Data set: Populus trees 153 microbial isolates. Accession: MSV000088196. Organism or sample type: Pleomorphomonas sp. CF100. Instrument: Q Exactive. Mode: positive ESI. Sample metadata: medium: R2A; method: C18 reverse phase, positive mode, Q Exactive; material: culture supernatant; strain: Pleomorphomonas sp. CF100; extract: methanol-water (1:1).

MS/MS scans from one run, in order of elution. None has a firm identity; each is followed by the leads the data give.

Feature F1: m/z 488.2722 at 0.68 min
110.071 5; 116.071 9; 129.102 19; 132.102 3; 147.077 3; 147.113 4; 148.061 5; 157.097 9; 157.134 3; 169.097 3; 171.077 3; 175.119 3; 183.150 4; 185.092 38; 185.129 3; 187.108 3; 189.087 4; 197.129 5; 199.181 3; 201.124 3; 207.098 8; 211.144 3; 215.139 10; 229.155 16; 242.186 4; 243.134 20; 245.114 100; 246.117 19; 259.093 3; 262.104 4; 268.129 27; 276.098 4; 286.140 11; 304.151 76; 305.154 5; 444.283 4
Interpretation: Likely formula C21H37N5O8 ([M+H]+, ion C21H38N5O8+). Confidence 0.76.
Fragment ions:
110.071 = C5H8N3+
116.071 = C5H10NO2+
148.061 = C5H10NO4+
157.097 = C7H13N2O2+
183.150 = C10H19N2O+
185.092 = C8H13N2O3+
189.087 = C7H13N2O4+
197.129 = C10H17N2O2+
207.098 = C7H15N2O5+
215.139 = C10H19N2O3+
229.155 = C11H21N2O3+
242.186 = C12H24N3O2+
243.134 = C11H19N2O4+
245.114 = C10H17N2O5+
262.104 = C9H16N3O6+
268.129 = C12H18N3O4+
286.140 = C12H20N3O5+
304.151 = C12H22N3O6+
444.283 = C20H38N5O6+
Possible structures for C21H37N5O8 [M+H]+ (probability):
CC(C)CC(N)C(=O)NC(C)C(=O)N1CCCC1C(=O)NC(CO)C(=O)NC(C(=O)O)C(C)O 0.25
CC(C)CC(NC(=O)C(C)N)C(=O)N1CCCC1C(=O)NC(CO)C(=O)NC(C(=O)O)C(C)O (in silico) 0.05
CCC(C)C(NC(=O)C(C)N)C(=O)N1CCCC1C(=O)NC(CO)C(=O)NC(C(=O)O)C(C)O (in silico) 0.04
none of these 0.66

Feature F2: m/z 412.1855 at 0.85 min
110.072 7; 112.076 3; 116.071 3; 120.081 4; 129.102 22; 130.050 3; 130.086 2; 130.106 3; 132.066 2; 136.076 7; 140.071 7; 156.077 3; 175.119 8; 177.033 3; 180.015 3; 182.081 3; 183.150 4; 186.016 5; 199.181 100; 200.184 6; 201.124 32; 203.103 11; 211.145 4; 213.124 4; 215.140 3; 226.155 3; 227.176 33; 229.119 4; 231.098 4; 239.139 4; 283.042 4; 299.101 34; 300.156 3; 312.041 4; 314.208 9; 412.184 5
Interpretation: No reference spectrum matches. Formula: undetermined. Small ions: 140.071 C7H10NO2+, 110.072 C5H8N3+.

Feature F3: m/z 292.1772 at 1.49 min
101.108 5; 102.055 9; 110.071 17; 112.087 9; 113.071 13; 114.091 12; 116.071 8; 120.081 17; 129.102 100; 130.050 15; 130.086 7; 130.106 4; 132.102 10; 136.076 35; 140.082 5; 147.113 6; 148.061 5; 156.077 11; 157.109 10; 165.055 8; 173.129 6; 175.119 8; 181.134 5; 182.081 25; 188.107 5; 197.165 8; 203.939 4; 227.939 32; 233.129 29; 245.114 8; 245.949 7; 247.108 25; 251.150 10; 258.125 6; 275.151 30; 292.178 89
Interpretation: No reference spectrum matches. Formula: undetermined. Mass differences fit NH3 to 275.151. Small ions: 173.129 C8H17N2O2+, 157.109 C6H13N4O+, 156.077 C6H10N3O2+, 147.113 C6H15N2O2+, 132.102 C6H14NO2+, 130.086 C6H12NO2+, 130.050 C5H8NO3+, 116.071 C5H10NO2+, 114.091 C6H12NO+, 113.071 C5H9N2O+, 112.087 C5H10N3+, 110.071 C5H8N3+, 102.055 C4H8NO2+. Often a marker: 110.071 (histidine immonium); isomers are possible.

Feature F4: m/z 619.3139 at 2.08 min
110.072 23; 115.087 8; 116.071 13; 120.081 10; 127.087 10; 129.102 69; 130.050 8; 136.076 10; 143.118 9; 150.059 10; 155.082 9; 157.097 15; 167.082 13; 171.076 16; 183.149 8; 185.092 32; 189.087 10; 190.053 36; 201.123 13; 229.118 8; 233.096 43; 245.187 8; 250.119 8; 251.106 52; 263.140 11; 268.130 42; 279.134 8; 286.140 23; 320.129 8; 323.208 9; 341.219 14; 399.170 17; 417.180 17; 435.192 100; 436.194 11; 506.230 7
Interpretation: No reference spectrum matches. Formula: undetermined. Small ions: 171.076 C7H11N2O3+, 167.082 C8H11N2O2+, 157.097 C7H13N2O2+, 155.082 C7H11N2O2+, 143.118 C7H15N2O+, 130.050 C5H8NO3+, 127.087 C6H11N2O+, 116.071 C5H10NO2+, 115.087 C5H11N2O+, 110.072 C5H8N3+. Often a marker: 110.072 (histidine immonium); isomers are possible.

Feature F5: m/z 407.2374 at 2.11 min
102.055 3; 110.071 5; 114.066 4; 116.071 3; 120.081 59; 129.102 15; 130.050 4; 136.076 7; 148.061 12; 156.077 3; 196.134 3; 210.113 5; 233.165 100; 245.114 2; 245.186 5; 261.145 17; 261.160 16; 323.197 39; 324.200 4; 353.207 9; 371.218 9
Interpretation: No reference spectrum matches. Candidate ion formulas, none certain: C18H35N2O8+ (73% of fragment height). Small ions: 148.061 C5H10NO4+.

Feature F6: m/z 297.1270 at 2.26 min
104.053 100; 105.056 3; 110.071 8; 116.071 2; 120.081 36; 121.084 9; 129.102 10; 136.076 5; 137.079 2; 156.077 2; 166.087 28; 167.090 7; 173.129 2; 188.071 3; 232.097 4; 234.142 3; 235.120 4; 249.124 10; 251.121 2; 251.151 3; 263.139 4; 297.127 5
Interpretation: Tentatively H-Met-Phe-OH, CSCCC(N)C(=O)NC(Cc1ccccc1)C(=O)O or a related isomer (C14H20N2O3S, [M+H]+). Class: Carboxylic acids and derivatives. Confidence 0.68.
Fragment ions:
104.053 = C4H10NS+
166.087 = C9H12NO2+
232.097 = C13H14NO3+
249.124 = C13H17N2O3+
263.139 = C14H19N2O3+
297.127 = precursor
Possible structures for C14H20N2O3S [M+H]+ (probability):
H-Met-Phe-OH, CSCCC(N)C(=O)NC(Cc1ccccc1)C(=O)O 0.68
none of these 0.32

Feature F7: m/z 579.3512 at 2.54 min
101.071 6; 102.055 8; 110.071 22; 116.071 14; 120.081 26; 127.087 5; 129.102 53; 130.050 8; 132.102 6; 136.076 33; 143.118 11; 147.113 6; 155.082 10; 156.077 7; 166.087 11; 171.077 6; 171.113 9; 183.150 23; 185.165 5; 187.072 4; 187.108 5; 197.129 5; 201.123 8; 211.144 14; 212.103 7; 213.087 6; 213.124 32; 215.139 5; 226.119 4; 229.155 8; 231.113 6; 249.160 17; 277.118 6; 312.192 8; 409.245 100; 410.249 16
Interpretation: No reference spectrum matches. Candidate ion formulas, none certain: C28H47N6O7+ (100% of fragment height). Small ions: 171.113 C8H15N2O2+, 171.077 C7H11N2O3+, 166.087 C9H12NO2+, 156.077 C6H10N3O2+, 155.082 C7H11N2O2+, 147.113 C6H15N2O2+, 143.118 C7H15N2O+, 132.102 C6H14NO2+, 130.050 C5H8NO3+, 127.087 C6H11N2O+, 116.071 C5H10NO2+, 110.071 C5H8N3+, 102.055 C4H8NO2+, 101.071 C4H9N2O+. Often a marker: 110.071 (histidine immonium); isomers are possible.

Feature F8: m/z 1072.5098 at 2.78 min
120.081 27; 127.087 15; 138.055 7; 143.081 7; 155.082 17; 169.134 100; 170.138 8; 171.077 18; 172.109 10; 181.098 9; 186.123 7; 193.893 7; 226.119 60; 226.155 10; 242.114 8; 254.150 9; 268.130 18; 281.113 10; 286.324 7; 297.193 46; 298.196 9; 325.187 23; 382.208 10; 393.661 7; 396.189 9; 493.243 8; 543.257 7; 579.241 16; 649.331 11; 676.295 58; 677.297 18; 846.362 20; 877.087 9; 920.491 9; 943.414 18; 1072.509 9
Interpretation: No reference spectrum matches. Formula: undetermined. Small ions: 171.077 C7H11N2O3+, 169.134 C9H17N2O+, 155.082 C7H11N2O2+, 143.081 C6H11N2O2+, 138.055 C7H8NO2+, 127.087 C6H11N2O+.

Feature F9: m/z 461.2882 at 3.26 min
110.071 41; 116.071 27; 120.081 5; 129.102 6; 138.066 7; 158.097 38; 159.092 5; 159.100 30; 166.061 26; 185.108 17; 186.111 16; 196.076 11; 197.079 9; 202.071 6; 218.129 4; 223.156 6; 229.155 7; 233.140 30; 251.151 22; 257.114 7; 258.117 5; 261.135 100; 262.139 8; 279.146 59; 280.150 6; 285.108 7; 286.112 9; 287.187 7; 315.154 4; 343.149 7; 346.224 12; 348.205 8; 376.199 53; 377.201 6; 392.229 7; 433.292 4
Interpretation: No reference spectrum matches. Formula: undetermined. Small ions: 158.097 C11H12N+, 138.066 C6H8N3O+, 116.071 C5H10NO2+, 110.071 C5H8N3+. Often a marker: 110.071 (histidine immonium); isomers are possible.

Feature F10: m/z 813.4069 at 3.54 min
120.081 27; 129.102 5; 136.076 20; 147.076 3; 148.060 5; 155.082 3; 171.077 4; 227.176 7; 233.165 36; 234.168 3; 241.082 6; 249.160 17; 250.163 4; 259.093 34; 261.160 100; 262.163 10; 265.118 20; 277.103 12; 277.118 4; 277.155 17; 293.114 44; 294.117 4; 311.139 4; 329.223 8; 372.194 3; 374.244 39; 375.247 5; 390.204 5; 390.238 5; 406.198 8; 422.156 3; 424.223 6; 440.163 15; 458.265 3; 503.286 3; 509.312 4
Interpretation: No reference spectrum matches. Formula: undetermined.

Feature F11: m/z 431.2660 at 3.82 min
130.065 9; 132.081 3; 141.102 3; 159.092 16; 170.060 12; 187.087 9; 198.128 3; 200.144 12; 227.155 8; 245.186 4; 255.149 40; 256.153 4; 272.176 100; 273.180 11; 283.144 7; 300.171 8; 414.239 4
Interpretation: Tentatively CCC(C)C(NC(=O)C(N)Cc1c[nH]c2ccccc12)C(=O)NC(CC(C)C)C(=O)O or a related isomer (C23H34N4O4, [M+H]+). Confidence 0.53.
Fragment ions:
130.065 = C9H8N+
159.092 = C10H11N2+
170.060 = C11H8NO+
187.087 = C11H11N2O+
200.144 = C14H18N+
227.155 = C15H19N2+
245.186 = C12H25N2O3+
255.149 = C16H19N2O+
272.176 = C16H22N3O+
283.144 = C17H19N2O2+
300.171 = C17H22N3O2+
Possible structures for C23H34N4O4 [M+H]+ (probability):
CCC(C)C(NC(=O)C(N)Cc1c[nH]c2ccccc12)C(=O)NC(CC(C)C)C(=O)O 0.13
CCC(C)C(NC(=O)C(CC(C)C)NC(=O)C(N)Cc1c[nH]c2ccccc12)C(=O)O 0.11
CCC(C)C(NC(=O)C(NC(=O)C(N)Cc1c[nH]c2ccccc12)C(C)CC)C(=O)O 0.09
CC(C)CC(NC(=O)C(CC(C)C)NC(=O)C(N)Cc1c[nH]c2ccccc12)C(=O)O 0.09
none of these 0.58
